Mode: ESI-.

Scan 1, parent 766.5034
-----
  '766.5051','100' (C42H73NO9P- precursor)
  '279.2332','100' (C18H31O2-)
  '78.9590','5' (O3P-)
-----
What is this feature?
A weak lead: PS O-36:5, C42H74NO9P, [M-H]-.

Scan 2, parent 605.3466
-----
  '78.9591','100' (O3P-)
  '605.3464','90' (C30H54O10P- precursor)
  '255.2334','18' (C16H31O2-)
  '152.9960','11' (C3H6O5P-)
-----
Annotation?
A weak lead: PA 27:2;O2, C30H55O10P, [M-H]-.

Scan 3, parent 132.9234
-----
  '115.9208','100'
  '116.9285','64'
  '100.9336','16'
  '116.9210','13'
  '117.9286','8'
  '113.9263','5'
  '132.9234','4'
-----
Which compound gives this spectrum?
Likely inorganic or metal-containing ion.

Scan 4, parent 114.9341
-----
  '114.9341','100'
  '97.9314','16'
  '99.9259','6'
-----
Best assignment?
Likely inorganic or metal-containing ion. This scan alone may not settle the call.

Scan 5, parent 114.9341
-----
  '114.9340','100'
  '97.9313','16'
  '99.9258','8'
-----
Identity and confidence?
Likely inorganic or metal-containing ion. This scan alone may not settle the call.

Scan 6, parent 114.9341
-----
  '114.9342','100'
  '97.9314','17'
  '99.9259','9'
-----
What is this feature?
Likely inorganic or metal-containing ion. This scan alone may not settle the call.

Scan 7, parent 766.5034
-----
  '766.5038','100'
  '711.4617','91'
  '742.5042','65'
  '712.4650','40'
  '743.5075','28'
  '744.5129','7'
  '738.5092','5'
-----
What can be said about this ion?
Best ion formula, uncertain: C42H73NO9P-. This scan alone may not settle the call.

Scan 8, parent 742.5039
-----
  '742.5051','100' (C40H73NO9P- precursor)
  '279.2331','84' (C18H31O2-)
  '255.2331','31' (C16H31O2-)
-----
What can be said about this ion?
C40H73NO9P-; most likely C40H74NO9P as [M-H]-. No structure assigned. Likely class: Glycerophospholipids.
Ranked candidates for C40H74NO9P [M-H]-: CCCCCC=CCC=CCCCCCCCC(=O)OC(COC(=O)CCCCCCCCCCCCCCC)COP(=O)(O)OCCNC=O (in silico) (0.16) | something else (0.84)
